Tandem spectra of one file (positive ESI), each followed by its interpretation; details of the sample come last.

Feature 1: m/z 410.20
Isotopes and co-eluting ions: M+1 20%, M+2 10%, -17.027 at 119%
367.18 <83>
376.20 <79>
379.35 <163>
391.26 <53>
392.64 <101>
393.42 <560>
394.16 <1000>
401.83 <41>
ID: Tentative composition C17H32NO10+. The call may need more than this one scan. RT = 1390 s Energy setting: 35.

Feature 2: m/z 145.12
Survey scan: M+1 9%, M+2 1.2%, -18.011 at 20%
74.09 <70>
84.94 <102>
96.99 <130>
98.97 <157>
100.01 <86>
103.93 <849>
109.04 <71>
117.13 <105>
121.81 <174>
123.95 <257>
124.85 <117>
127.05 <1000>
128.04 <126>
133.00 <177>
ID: Tentative composition C8H17O2+. The call may need more than this one scan. RT = 1394 s Energy setting: 35.

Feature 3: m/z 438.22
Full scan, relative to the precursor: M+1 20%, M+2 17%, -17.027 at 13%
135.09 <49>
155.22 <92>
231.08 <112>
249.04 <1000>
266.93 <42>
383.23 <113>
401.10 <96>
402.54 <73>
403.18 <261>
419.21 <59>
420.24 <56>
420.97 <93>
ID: Tentative composition C21H32N3O7+. The call may need more than this one scan. RT = 1415 s Energy setting: 35.

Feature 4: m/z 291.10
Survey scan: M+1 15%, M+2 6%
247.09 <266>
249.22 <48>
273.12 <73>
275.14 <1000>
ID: Tentative composition C14H15N2O5+. The call may need more than this one scan. RT = 1431 s Energy setting: 35.

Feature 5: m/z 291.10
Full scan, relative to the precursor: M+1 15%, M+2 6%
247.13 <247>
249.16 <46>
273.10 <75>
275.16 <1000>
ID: Tentative composition C14H15N2O5+. The call may need more than this one scan. RT = 1433 s Energy setting: 35.

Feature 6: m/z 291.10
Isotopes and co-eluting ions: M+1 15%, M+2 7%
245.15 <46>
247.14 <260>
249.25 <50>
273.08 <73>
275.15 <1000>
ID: Tentative composition C14H15N2O5+. The call may need more than this one scan. RT = 1435 s Energy setting: 35.

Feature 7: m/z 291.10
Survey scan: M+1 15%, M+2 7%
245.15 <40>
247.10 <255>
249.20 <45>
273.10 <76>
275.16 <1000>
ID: Tentative composition C14H15N2O5+. The call may need more than this one scan. RT = 1437 s Energy setting: 35.

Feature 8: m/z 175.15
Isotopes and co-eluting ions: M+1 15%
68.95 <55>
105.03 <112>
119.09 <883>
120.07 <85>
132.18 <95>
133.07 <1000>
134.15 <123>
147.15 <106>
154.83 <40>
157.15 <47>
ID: Tentative composition C13H19+. The call may need more than this one scan. RT = 1445 s Energy setting: 35.

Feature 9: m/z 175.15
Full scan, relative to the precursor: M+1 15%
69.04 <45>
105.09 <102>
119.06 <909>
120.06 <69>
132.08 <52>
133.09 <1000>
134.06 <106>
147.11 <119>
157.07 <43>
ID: Tentative composition C13H19+. The call may need more than this one scan. RT = 1447 s Energy setting: 35.

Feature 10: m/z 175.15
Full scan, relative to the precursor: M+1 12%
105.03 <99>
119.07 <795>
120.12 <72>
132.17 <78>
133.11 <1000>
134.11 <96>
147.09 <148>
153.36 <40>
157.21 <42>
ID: Tentative composition C13H19+. The call may need more than this one scan. RT = 1449 s Energy setting: 35.

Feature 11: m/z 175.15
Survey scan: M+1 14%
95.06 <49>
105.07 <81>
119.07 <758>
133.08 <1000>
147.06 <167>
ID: Tentative composition C13H19+. The call may need more than this one scan. RT = 1452 s Energy setting: 35.

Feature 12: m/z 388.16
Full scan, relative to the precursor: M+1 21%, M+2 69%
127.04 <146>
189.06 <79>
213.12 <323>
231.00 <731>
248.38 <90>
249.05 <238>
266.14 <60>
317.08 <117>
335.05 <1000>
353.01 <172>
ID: Tentative composition C17H26NO9+. The call may need more than this one scan. RT = 1455 s Energy setting: 35.

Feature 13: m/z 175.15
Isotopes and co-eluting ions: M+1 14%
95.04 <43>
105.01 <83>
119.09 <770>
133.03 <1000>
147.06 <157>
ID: Tentative composition C13H19+. The call may need more than this one scan. RT = 1456 s Energy setting: 35.

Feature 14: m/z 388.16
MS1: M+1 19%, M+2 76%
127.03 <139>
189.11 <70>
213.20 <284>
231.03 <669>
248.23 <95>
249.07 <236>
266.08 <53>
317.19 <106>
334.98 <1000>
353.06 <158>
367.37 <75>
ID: Tentative composition C17H26NO9+. The call may need more than this one scan. RT = 1457 s Energy setting: 35.

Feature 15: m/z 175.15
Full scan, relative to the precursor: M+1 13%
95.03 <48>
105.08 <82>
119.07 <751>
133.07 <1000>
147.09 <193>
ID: Tentative composition C13H19+. The call may need more than this one scan. RT = 1458 s Energy setting: 35.

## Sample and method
Listed for the study as a whole: Medicago truncatula, blank sample
Acquired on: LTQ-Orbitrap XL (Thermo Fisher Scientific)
Run details: tissue: shoot; treatment: 18O-labeled; cultivar: Jemalong A17; organism: Medicago truncatula
Project: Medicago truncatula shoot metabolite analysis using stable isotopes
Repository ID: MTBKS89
